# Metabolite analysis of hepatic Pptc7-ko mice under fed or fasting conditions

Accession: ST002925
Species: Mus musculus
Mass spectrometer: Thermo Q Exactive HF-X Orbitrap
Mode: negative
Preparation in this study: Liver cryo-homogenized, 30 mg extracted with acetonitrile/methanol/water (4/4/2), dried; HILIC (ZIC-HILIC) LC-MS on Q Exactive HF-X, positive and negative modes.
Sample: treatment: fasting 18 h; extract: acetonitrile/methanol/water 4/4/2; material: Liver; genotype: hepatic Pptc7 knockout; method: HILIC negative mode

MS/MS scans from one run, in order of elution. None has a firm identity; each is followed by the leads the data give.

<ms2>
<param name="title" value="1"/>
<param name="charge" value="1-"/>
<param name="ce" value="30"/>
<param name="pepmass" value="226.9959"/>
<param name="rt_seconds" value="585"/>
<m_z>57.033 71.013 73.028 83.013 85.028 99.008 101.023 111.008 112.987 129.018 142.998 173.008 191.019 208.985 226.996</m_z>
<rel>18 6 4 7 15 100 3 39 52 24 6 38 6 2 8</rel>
<annotation>"C3H5O-" "C3H3O2-" "" "C4H3O2-" "C4H5O2-" "C4H3O3-" "" "C5H3O3-" "C4HO4-" "C5H5O4- (CH3ClO3 lost)" "C5H3O5- (CH5ClO2 lost)" "C6H5O6- (H3ClO lost)" "C6H7O7- (HCl lost)" "" "C6H8ClO7- (precursor)"</annotation>
</ms2>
Ion C6H8ClO7-, likely [M-H]- of C6H9ClO7; structure open. Confidence 0.81.
Chance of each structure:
O=C1OC(C(O)CO)C2(O)OC12O as [M+Cl]- (0.08)
5-[(1S)-1,2-dihydroxyethyl]-4-hydroperoxyoxolane-2,3-dione, O=C1OC(C(O)CO)C(OO)C1=O as [M+Cl]- (0.07)
5-[(1S)-1,2-dihydroxyethyl]-3,3-dihydroxyoxolane-2,4-dione, O=C1OC(C(O)CO)C(=O)C1(O)O as [M+Cl]- (0.06)
O=C(O)C(O)C(O)C(Cl)C(O)C(=O)O as [M-H]- (in silico) (0.04)
other (0.75)

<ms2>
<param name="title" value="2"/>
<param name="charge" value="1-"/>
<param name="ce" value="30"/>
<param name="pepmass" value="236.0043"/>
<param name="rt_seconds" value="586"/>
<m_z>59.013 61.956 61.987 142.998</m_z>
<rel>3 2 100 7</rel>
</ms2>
Formula candidates: C6H6NO9- (score 0.75, explains 85%); C7H10NO4S2- (score 0.25, explains 85%).

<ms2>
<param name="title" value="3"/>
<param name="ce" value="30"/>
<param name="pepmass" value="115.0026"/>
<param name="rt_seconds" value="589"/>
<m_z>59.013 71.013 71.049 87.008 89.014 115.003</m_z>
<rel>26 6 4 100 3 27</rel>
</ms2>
Losses from the precursor: CO to 87.008.

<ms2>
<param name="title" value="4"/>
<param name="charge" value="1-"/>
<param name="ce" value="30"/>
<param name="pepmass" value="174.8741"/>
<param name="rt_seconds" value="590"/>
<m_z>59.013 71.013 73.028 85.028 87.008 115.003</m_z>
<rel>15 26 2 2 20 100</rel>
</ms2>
No confident match or formula. The spectrum may be mixed.

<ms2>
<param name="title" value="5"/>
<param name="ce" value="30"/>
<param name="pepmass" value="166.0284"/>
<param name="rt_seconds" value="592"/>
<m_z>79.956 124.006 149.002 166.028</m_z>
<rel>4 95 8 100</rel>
<annotation>"" "C2H6NO3S- (CH2N2 lost)" "C3H5N2O3S- (NH3 lost)" "C3H8N3O3S- (precursor)"</annotation>
</ms2>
Tentatively 2-carbamimidamidoethanesulfonic acid, N=C(N)NCCS(=O)(=O)O (C3H9N3O3S, [M-H]-). Confidence 0.66.
Chance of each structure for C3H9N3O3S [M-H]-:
2-carbamimidamidoethanesulfonic acid, N=C(N)NCCS(=O)(=O)O (0.66)
other (0.34)

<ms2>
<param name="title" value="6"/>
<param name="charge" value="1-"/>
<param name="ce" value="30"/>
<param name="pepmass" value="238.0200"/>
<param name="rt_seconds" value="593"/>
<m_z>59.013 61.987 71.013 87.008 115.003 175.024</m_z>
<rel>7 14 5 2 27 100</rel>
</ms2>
Best ion formula, uncertain: C6H8NO9-.

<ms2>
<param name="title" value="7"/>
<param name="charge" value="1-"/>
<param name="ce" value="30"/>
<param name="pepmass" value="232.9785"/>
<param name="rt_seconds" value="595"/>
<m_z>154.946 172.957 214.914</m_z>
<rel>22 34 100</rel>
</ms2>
Likely inorganic or metal-containing ion. Confidence 0.80. The spectrum may be mixed.

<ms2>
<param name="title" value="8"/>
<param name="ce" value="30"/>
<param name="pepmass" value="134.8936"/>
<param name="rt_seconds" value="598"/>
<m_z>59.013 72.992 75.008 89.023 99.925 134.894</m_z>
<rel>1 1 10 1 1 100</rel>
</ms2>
No annotation. The spectrum may be mixed.

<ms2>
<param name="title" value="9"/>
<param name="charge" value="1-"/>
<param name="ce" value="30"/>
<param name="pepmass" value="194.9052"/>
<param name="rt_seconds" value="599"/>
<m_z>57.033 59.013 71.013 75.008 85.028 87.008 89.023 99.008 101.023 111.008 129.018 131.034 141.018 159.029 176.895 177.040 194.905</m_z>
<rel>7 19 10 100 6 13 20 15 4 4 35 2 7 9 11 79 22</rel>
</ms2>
Unassigned. The spectrum may be mixed.

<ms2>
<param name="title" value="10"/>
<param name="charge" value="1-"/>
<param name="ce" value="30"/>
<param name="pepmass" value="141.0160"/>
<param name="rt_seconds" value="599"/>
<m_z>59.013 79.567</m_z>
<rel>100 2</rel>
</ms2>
Composition CH5N2O6-; not identified further. May be an in-source fragment. Much of the strong signal is not assigned to this ion.

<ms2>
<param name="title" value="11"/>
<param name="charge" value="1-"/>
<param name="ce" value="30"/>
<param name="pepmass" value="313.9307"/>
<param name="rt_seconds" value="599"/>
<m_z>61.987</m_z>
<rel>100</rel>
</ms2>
Likely inorganic or metal-containing ion. Confidence 0.80.

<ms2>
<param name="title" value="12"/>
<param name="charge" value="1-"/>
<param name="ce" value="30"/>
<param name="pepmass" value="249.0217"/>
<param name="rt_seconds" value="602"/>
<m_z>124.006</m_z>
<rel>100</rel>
<annotation>"C2H6NO3S-"</annotation>
</ms2>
Best ion formula, uncertain: C4H13N2O6S2-. A better scan would help confirm this. Confidence 0.82.

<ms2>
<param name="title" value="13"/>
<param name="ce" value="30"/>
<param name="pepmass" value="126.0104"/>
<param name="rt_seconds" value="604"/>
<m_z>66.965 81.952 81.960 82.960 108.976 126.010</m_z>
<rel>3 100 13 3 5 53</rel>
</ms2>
Likely inorganic or metal-containing ion. Confidence 0.80. The spectrum may be mixed.

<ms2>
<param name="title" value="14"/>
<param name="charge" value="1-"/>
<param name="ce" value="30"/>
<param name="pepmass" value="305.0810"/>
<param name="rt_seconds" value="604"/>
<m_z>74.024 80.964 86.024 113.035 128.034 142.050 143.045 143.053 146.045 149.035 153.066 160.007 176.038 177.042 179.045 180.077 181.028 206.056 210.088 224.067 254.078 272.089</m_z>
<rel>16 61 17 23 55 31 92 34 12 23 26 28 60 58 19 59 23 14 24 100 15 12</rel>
<annotation>"C2H4NO2-" "HO3S-" "C3H4NO2-" "C4H5N2O2-" "C5H6NO3-" "C6H8NO3-" "C5H7N2O3-" "C7H11OS-" "C5H8NO4-" "C7H5N2O2-" "C7H9N2O2-" "C5H6NO3S-" "C6H10NO3S-" "C9H7NO3-•" "" "C10H12O3-•" "C4H9N2O4S-" "C11H10O4-•" "C11H14O4-•" "C11H12O5-•" "" ""</annotation>
</ms2>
Ion C11H17N2O6S-, likely [M-H]- of C11H18N2O6S; structure open. Likely class: Carboxylic acids and derivatives. A better scan would help confirm this. Confidence 0.93.
Chance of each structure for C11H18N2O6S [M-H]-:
CC(=O)NC(CCSCC(NC(C)=O)C(=O)O)C(=O)O (in silico) (0.13)
other (0.87)

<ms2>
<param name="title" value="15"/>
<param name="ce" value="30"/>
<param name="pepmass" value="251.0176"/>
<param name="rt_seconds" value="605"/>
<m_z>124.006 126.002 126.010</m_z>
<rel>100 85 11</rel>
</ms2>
Best ion formula, uncertain: C4H13N2O6S2-. The selected precursor is its M+2 isotope peak. Confidence 0.61.

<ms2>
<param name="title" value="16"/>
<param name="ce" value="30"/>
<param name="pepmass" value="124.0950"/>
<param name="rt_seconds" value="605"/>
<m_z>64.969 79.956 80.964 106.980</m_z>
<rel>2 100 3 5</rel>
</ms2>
Likely inorganic or metal-containing ion. Confidence 0.80. The spectrum may be mixed.

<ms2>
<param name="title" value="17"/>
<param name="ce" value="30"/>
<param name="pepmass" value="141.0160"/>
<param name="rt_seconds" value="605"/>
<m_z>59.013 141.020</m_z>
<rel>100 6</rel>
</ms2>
Composition CH5N2O6-; not identified further. May be an in-source fragment. Much of the strong signal is not assigned to this ion.

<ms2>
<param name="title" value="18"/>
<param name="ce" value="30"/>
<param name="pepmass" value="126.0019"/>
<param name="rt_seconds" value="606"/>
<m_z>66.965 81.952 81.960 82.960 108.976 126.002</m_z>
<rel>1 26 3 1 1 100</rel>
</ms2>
Likely inorganic or metal-containing ion. Confidence 0.80.

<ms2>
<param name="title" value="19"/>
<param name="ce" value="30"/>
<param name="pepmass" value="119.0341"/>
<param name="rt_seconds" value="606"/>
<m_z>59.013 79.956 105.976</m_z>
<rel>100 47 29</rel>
<annotation>"C2H3O2- (C2H4O2 lost)" "" ""</annotation>
</ms2>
Best ion formula, uncertain: C4H7O4-. Another ion of the same compound would help confirm this. Confidence 0.78.

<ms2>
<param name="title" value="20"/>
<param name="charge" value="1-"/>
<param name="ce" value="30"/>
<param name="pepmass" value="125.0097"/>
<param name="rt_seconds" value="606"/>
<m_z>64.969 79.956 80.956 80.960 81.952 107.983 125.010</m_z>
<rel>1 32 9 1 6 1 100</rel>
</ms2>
Likely inorganic or metal-containing ion. Confidence 0.80.

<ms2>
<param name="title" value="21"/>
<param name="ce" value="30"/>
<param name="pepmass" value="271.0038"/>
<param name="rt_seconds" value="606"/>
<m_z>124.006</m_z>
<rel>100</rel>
<annotation>"C2H6NO3S-"</annotation>
</ms2>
Best ion formula, uncertain: C4H12N2NaO6S2-. Another ion of the same compound would help confirm this. Confidence 0.82.

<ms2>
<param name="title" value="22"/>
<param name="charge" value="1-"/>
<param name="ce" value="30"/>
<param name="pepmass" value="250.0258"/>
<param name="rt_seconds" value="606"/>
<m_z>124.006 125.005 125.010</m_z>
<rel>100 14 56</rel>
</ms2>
Best ion formula, uncertain: C4H13N2O6S2-. The selected precursor is its M+1 isotope peak. Confidence 0.68.
